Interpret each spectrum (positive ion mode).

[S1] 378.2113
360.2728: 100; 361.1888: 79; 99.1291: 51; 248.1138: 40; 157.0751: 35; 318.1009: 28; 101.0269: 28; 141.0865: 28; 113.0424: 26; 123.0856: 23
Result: Low-mass fragments fit 157.0751 C10H9N2+. No formula scored well. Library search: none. Eluted at 833 s.

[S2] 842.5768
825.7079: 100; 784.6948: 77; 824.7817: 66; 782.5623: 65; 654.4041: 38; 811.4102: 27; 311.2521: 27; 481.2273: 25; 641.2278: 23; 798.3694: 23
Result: Ion formula probably C50H76N5O6+. Another ion of the same compound would help confirm this. Eluted at 878 s.

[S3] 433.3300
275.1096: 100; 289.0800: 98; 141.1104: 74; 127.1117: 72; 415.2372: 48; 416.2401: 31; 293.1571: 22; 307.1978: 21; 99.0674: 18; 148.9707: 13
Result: Ion formula probably C27H45O4+. Some main peaks are unassigned, so the spectrum may be mixed. Eluted at 883 s.

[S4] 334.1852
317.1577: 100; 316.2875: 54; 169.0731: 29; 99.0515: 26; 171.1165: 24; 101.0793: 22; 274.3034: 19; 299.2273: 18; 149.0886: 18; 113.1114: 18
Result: The ion is C15H28NO7+. A better scan would help confirm this. Eluted at 818 s.

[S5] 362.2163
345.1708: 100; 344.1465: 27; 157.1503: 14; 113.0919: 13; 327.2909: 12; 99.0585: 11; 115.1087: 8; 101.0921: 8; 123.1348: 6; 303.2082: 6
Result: The ion is C17H32NO7+. A better scan would help confirm this. Eluted at 857 s.

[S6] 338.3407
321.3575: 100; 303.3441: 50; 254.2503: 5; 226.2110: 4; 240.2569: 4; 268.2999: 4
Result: The ion is C22H44NO+. A better scan would help confirm this. Some main peaks are unassigned, so the spectrum may be mixed. Eluted at 888 s.

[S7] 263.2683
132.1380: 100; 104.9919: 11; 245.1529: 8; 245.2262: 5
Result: Ion formula probably C14H35N2O2+. (p = 0.74). Eluted at 833 s.
Assigned peaks: 132.1380 C7H18NO+ loss of C7H17NO

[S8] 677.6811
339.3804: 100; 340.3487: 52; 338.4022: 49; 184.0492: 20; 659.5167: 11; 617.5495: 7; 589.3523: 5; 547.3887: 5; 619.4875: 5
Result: Ion formula probably C44H87N2O2+. What was isolated is the M+2 isotope of that ion. Eluted at 841 s.

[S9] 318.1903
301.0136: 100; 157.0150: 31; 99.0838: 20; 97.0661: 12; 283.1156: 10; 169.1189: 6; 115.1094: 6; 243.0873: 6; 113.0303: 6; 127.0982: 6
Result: The ion is C15H28NO6+. A better scan would help confirm this. Some main peaks are unassigned, so the spectrum may be mixed. Eluted at 902 s.

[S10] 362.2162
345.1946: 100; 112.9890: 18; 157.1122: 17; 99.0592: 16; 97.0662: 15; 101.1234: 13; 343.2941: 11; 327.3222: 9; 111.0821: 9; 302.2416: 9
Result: The ion is C17H32NO7+. A better scan would help confirm this. Eluted at 809 s.

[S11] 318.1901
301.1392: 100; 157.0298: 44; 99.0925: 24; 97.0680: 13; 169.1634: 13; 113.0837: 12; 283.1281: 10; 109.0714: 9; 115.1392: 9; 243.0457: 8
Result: The ion is C15H28NO6+. A better scan would help confirm this. Some main peaks are unassigned, so the spectrum may be mixed. Eluted at 830 s.

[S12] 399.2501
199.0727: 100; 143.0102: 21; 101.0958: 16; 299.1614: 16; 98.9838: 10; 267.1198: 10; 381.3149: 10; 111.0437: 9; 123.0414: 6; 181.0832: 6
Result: Likely Tri(butoxyethyl)phosphate, CCCCOCCOP(=O)(OCCOCCCC)OCCOCCCC (C18H39O7P, [M+H]+). Class: Organic phosphoric acids and derivatives. (p = 0.88). Eluted at 824 s.
Assigned peaks: 98.9838 H4O4P+; 101.0958 C6H13O+ (piece *CCOCCCC); 111.0437 C6H7O2+; 143.0102 C2H8O5P+; 199.0727 C6H16O5P+; 299.1614 C12H28O6P+ (piece *OP(=O)(OCCOCCCC)OCCOCCCC)
Chance of each structure for C18H39O7P [M+H]+: Tri(butoxyethyl)phosphate, CCCCOCCOP(=O)(OCCOCCCC)OCCOCCCC (88%); none of these (12%)

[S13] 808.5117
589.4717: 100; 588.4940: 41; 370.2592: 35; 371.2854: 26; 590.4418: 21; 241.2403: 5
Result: Ion formula probably C48H69N3NaO6+. What was isolated is the M+2 isotope of that ion. (p = 0.68). Eluted at 873 s.

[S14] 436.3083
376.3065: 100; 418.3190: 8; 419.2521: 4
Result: Tentative formulas, best first: C22H46NO5S+ (score 0.27, explains 49%). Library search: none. Eluted at 841 s.

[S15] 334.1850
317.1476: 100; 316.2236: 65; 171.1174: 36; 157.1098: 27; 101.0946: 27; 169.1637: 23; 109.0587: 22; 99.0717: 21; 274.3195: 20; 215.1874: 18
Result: No formula scored well. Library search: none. Eluted at 900 s.

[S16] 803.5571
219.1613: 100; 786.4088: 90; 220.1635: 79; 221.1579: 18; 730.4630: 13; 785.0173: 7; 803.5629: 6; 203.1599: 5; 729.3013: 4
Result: Ion formula probably C48H73N4O6+. What was isolated is the M+2 isotope of that ion. Eluted at 879 s.

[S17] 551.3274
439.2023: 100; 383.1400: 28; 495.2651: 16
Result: [M+H]+ of C34H47O4P; best candidate, uncertain: bis(2,4-ditert-butylphenyl) phenyl phosphate, CC(C)(C)c1ccc(OP(=O)(Oc2ccccc2)Oc2ccc(C(C)(C)C)cc2C(C)(C)C)c(C(C)(C)C)c1. Class: Organic phosphoric acids and derivatives. (p = 0.55). Eluted at 914 s.
Assigned peaks: 383.1400 C22H24O4P+ loss of C12H24; 439.2023 C26H32O4P+ loss of C8H16; 495.2651 C30H40O4P+ loss of C4H8
Chance of each structure for C34H47O4P [M+H]+: bis(2,4-ditert-butylphenyl) phenyl phosphate, CC(C)(C)c1ccc(OP(=O)(Oc2ccccc2)Oc2ccc(C(C)(C)C)cc2C(C)(C)C)c(C(C)(C)C)c1 (55%); none of these (45%)

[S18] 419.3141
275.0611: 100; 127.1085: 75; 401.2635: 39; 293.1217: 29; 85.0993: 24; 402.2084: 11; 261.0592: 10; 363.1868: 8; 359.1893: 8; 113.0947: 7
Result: The ion is C26H43O4+. A better scan would help confirm this. Some main peaks are unassigned, so the spectrum may be mixed. Eluted at 805 s.

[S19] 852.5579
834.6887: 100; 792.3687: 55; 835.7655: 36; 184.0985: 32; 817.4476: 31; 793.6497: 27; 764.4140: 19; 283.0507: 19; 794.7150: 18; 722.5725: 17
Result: Ion formula probably C43H83NO13P+. Eluted at 910 s.

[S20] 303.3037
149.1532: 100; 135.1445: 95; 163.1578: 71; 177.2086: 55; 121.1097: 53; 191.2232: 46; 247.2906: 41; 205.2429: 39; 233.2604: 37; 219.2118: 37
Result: The ion is C22H39+. A better scan would help confirm this. Eluted at 840 s.

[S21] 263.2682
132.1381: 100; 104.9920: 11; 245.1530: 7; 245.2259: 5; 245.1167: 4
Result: Ion formula probably C14H35N2O2+. (p = 0.74). Eluted at 861 s.
Assigned peaks: 132.1381 C7H18NO+ loss of C7H17NO

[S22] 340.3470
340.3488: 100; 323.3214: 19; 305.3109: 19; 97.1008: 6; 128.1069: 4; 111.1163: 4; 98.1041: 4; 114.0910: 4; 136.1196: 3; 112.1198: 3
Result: Precursor loses NH3 to 323.3214, H2O + NH3 to 305.3109. Low-mass fragments fit 128.1069 C7H14NO+, 114.0910 C6H12NO+, 111.1163 C8H15+, 97.1008 C7H13+. No formula scored well. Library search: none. Eluted at 839 s.

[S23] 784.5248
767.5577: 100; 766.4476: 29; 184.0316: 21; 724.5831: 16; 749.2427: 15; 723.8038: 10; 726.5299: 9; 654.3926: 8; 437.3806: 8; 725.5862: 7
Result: Ion formula probably C46H75NO7P+. A better scan would help confirm this. Some main peaks are unassigned, so the spectrum may be mixed. Eluted at 876 s.

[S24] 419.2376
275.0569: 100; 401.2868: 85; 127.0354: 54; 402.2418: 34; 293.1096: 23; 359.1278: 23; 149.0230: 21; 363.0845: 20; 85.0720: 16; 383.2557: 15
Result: Ion formula probably C22H36NaO6+. A better scan would help confirm this. Eluted at 863 s.

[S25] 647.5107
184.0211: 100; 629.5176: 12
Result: Ion formula probably C35H72N2O6P+. A better scan would help confirm this. Some main peaks are unassigned, so the spectrum may be mixed. Eluted at 824 s.

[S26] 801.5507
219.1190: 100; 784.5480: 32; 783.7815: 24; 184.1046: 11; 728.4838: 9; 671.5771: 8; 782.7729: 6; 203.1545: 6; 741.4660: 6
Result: Ion formula probably C48H73N4O6+. A better scan would help confirm this. Some main peaks are unassigned, so the spectrum may be mixed. Eluted at 889 s.

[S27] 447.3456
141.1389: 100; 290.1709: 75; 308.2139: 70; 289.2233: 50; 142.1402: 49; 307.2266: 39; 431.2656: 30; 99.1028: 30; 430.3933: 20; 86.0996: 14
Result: Ion formula probably C28H47O4+. Some main peaks are unassigned, so the spectrum may be mixed. Eluted at 906 s.

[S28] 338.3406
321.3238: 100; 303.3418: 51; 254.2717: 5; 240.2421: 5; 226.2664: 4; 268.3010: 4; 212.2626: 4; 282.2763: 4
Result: Ion formula probably C22H44NO+. A better scan would help confirm this. Some main peaks are unassigned, so the spectrum may be mixed. Eluted at 832 s.

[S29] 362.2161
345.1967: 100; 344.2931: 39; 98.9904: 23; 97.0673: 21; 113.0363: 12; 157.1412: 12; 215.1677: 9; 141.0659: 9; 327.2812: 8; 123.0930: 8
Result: The ion is C17H32NO7+. A better scan would help confirm this. Eluted at 901 s.

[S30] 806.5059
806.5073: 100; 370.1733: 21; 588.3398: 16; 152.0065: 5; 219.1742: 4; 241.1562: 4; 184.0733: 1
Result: Tentatively CC(C)Cc1cc(Cn2c(=O)n(Cc3cc(CC(C)C)c(O)c(C(C)(C)C)c3)c(=O)n(Cc3cc(CC(C)C)c(O)c(C(C)(C)C)c3)c2=O)cc(C(C)(C)C)c1O or a related isomer (C48H69N3O6, [M+Na]+). Class: Benzene and substituted derivatives. (p = 0.51). Eluted at 879 s.
Assigned peaks: 152.0065 C3H3N3NaO3+; 184.0733 C10H11NNaO+; 219.1742 C15H23O+; 241.1562 C15H22NaO+; 370.1733 C18H25N3NaO4+; 806.5073 C48H69N3NaO6+ precursor
Chance of each structure for C48H69N3O6 [M+Na]+: Irganox 3114, CC(C)(C)c1cc(Cn2c(=O)n(Cc3cc(C(C)(C)C)c(O)c(C(C)(C)C)c3)c(=O)n(Cc3cc(C(C)(C)C)c(O)c(C(C)(C)C)c3)c2=O)cc(C(C)(C)C)c1O (30%); CC(C)Cc1cc(Cn2c(=O)n(Cc3cc(CC(C)C)c(O)c(C(C)(C)C)c3)c(=O)n(Cc3cc(CC(C)C)c(O)c(C(C)(C)C)c3)c2=O)cc(C(C)(C)C)c1O (3%); none of these (67%)

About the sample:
MS platform: LTQ Velos ETD
Method: LC-MS/MS lipidomics positive mode
Run type: pooled QC
Project: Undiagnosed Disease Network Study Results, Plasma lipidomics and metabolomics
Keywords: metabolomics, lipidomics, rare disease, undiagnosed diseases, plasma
